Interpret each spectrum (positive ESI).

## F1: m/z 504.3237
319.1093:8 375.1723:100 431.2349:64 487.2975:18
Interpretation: Precursor loses NH3 to 487.2975. Fragment formulas: 487.2975 C29H44O4P+, 431.2349 C25H36O4P+, 375.1723 C21H28O4P+. Best ion formula, uncertain: C29H47NO4P+. (p = 0.59). Observed at 6.0 min.
Chance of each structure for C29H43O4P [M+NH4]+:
- CC(C)(C)c1cc2c(c(C(C)(C)C)c1)OP(=O)(O)Oc1c(cc(C(C)(C)C)cc1C(C)(C)C)C2, p=0.47
- something else, p=0.53

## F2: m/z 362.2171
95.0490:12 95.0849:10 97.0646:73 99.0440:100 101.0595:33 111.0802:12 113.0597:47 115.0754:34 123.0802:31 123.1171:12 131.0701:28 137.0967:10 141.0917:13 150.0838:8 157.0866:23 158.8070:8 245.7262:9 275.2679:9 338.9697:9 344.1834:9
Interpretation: Assigned ions: 99.0440 C5H7O2+, 97.0646 C6H9O+. C17H32NO7+; most likely C17H28O7 as [M+NH4]+. No structure assigned. (p = 0.78). Observed at 5.9 min.

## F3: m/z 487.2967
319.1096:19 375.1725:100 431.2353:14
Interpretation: Precursor loses C4H8 to 431.2353. Assigned ions: 431.2353 C25H36O4P+, 375.1725 C21H28O4P+, 319.1096 C17H20O4P+. [M+H]+ of C29H43O4P; best candidate, uncertain: CC(C)(C)c1cc2c(c(C(C)(C)C)c1)OP(=O)(O)Oc1c(cc(C(C)(C)C)cc1C(C)(C)C)C2. Likely class: Organic phosphoric acids and derivatives. (p = 0.54). Observed at 5.8 min.
Chance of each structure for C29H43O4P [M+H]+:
- CC(C)(C)c1cc2c(c(C(C)(C)C)c1)OP(=O)(O)Oc1c(cc(C(C)(C)C)cc1C(C)(C)C)C2, p=0.54
- CC(C)(C)c1ccc2c(C(C)(C)C)c1Cc1c(C(C)(C)C)ccc(c1C(C)(C)C)OP(=O)(O)O2, p=0.04
- COP1(=O)Oc2c(cc(C(C)(C)C)cc2C(C)(C)C)-c2cc(C(C)(C)C)cc(C(C)(C)C)c2O1, p=0.04
- CC(C)(C)c1cc2c(c(C(C)(C)C)c1)Cc1c(cc(C(C)(C)C)cc1C(C)(C)C)OP(=O)(O)O2, p=0.04
- something else, p=0.34

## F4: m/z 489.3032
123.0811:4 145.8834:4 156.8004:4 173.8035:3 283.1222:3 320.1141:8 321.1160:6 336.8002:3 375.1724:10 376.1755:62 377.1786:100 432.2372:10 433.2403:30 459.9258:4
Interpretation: Best ion formula, uncertain: C29H44O4P+. The selected precursor is its M+2 isotope peak. Observed at 5.6 min.

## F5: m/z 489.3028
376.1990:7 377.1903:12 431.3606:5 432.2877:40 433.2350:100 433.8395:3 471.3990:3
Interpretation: Best ion formula, uncertain: C29H44O4P+. The selected precursor is its M+2 isotope peak. Observed at 6.0 min.

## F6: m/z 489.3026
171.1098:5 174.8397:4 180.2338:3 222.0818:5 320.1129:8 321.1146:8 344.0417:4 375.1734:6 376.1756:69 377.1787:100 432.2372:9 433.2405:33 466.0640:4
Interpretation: Precursor loses C4H8 to 433.2405. Best ion formula, uncertain: C29H44O4P+. The selected precursor is its M+2 isotope peak. Observed at 5.8 min.

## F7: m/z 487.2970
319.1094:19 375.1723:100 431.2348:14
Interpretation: Precursor loses C4H8 to 431.2348. Main product ions: 431.2348 C25H36O4P+, 375.1723 C21H28O4P+, 319.1094 C17H20O4P+. [M+H]+ of C29H43O4P; best candidate, uncertain: CC(C)(C)c1cc2c(c(C(C)(C)C)c1)OP(=O)(O)Oc1c(cc(C(C)(C)C)cc1C(C)(C)C)C2. Likely class: Organic phosphoric acids and derivatives. (p = 0.54). Observed at 6.0 min.
Chance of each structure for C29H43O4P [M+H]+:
- CC(C)(C)c1cc2c(c(C(C)(C)C)c1)OP(=O)(O)Oc1c(cc(C(C)(C)C)cc1C(C)(C)C)C2, p=0.54
- CC(C)(C)c1ccc2c(C(C)(C)C)c1Cc1c(C(C)(C)C)ccc(c1C(C)(C)C)OP(=O)(O)O2, p=0.04
- COP1(=O)Oc2c(cc(C(C)(C)C)cc2C(C)(C)C)-c2cc(C(C)(C)C)cc(C(C)(C)C)c2O1, p=0.04
- CC(C)(C)c1cc2c(c(C(C)(C)C)c1)Cc1c(cc(C(C)(C)C)cc1C(C)(C)C)OP(=O)(O)O2, p=0.04
- something else, p=0.34

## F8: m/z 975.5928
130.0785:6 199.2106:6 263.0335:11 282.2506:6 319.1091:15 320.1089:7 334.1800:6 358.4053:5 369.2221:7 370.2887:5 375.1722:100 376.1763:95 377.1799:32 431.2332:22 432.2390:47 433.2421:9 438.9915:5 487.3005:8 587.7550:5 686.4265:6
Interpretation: Best ion formula, uncertain: C58H87O8P2+. The selected precursor is its M+2 isotope peak. (p = 0.69). Observed at 6.1 min.

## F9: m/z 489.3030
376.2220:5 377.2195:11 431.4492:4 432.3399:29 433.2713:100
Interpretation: Best ion formula, uncertain: C29H44O4P+. The selected precursor is its M+2 isotope peak. Observed at 6.1 min.

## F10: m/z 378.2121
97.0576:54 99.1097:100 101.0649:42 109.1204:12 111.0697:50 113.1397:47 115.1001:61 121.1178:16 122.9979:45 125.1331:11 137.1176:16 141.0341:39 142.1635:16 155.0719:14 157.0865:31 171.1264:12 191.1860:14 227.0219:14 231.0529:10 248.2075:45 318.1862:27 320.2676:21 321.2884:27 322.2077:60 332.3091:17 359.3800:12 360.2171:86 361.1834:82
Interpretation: Small ions: 157.0865 C8H13O3+, 125.1331 C9H17+. Formula: undetermined. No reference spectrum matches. Observed at 5.7 min.

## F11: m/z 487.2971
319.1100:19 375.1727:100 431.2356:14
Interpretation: Precursor loses C4H8 to 431.2356. Fragment formulas: 431.2356 C25H36O4P+, 375.1727 C21H28O4P+, 319.1100 C17H20O4P+. [M+H]+ of C29H43O4P; best candidate, uncertain: CC(C)(C)c1cc2c(c(C(C)(C)C)c1)OP(=O)(O)Oc1c(cc(C(C)(C)C)cc1C(C)(C)C)C2. Likely class: Organic phosphoric acids and derivatives. (p = 0.54). Observed at 5.6 min.
Chance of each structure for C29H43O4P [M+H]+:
- CC(C)(C)c1cc2c(c(C(C)(C)C)c1)OP(=O)(O)Oc1c(cc(C(C)(C)C)cc1C(C)(C)C)C2, p=0.54
- CC(C)(C)c1ccc2c(C(C)(C)C)c1Cc1c(C(C)(C)C)ccc(c1C(C)(C)C)OP(=O)(O)O2, p=0.04
- COP1(=O)Oc2c(cc(C(C)(C)C)cc2C(C)(C)C)-c2cc(C(C)(C)C)cc(C(C)(C)C)c2O1, p=0.04
- CC(C)(C)c1cc2c(c(C(C)(C)C)c1)Cc1c(cc(C(C)(C)C)cc1C(C)(C)C)OP(=O)(O)O2, p=0.04
- something else, p=0.34

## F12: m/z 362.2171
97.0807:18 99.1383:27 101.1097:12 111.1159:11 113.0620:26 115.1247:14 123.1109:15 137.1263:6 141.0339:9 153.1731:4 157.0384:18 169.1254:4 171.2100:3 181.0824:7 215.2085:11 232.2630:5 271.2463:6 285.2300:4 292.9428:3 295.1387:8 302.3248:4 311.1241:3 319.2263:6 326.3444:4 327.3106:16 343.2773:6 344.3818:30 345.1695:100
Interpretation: The ion is C17H32NO7+. A better scan would help confirm this. Some main peaks are unassigned, so the spectrum may be mixed. Observed at 5.9 min.

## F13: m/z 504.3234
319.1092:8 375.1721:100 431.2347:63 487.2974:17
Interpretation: Precursor loses NH3 to 487.2974. Fragment formulas: 487.2974 C29H44O4P+, 431.2347 C25H36O4P+, 375.1721 C21H28O4P+. Best ion formula, uncertain: C29H47NO4P+. (p = 0.59). Observed at 5.9 min.
Chance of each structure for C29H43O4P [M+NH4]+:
- CC(C)(C)c1cc2c(c(C(C)(C)C)c1)OP(=O)(O)Oc1c(cc(C(C)(C)C)cc1C(C)(C)C)C2, p=0.47
- something else, p=0.53

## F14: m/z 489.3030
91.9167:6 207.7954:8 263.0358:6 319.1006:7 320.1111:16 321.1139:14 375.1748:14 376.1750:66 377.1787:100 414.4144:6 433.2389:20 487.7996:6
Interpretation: Best ion formula, uncertain: C29H44O4P+. The selected precursor is its M+2 isotope peak. Observed at 6.1 min.

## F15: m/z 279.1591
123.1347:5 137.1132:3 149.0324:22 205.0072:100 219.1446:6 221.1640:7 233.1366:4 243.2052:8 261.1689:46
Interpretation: The ion is C16H23O4+. A better scan would help confirm this. Some main peaks are unassigned, so the spectrum may be mixed. Observed at 5.7 min.

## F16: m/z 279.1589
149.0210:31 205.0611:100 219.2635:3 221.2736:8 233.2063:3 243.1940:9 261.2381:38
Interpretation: The ion is C16H23O4+. A better scan would help confirm this. Some main peaks are unassigned, so the spectrum may be mixed. Observed at 6.1 min.

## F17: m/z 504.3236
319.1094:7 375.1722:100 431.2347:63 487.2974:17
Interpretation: Precursor loses NH3 to 487.2974. Peaks explained: 487.2974 C29H44O4P+, 431.2347 C25H36O4P+, 375.1722 C21H28O4P+, 319.1094 C17H20O4P+. Best ion formula, uncertain: C29H47NO4P+. (p = 0.59). Observed at 5.7 min.
Chance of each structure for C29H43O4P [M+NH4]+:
- CC(C)(C)c1cc2c(c(C(C)(C)C)c1)OP(=O)(O)Oc1c(cc(C(C)(C)C)cc1C(C)(C)C)C2, p=0.47
- something else, p=0.53

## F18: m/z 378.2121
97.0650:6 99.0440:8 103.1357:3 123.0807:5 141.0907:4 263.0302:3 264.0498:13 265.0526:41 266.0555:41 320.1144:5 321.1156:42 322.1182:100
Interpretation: Best ion formula, uncertain: C17H32NO8+. This spectrum alone may not be enough to confirm it. Some main peaks are unassigned, so the spectrum may be mixed. Observed at 6.1 min.

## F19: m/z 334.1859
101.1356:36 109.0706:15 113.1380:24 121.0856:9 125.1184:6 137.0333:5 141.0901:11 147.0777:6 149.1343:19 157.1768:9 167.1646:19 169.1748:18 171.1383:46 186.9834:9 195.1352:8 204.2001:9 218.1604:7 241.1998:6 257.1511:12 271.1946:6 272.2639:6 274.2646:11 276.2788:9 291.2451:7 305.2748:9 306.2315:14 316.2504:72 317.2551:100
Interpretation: Small ions: 171.1383 C10H19O2+, 121.0856 C5H13O3+. Formula: undetermined. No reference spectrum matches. Observed at 6.0 min.

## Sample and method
Organism: Homo sapiens
Instrument: LTQ Orbitrap Velos
Method: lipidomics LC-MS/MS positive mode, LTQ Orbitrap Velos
Treatment: mock infection (no virus)
Time: 8 h
Material: hepatocarcinoma cell line cells
Extract: chloroform/methanol lipid phase (MPLEx)
Project: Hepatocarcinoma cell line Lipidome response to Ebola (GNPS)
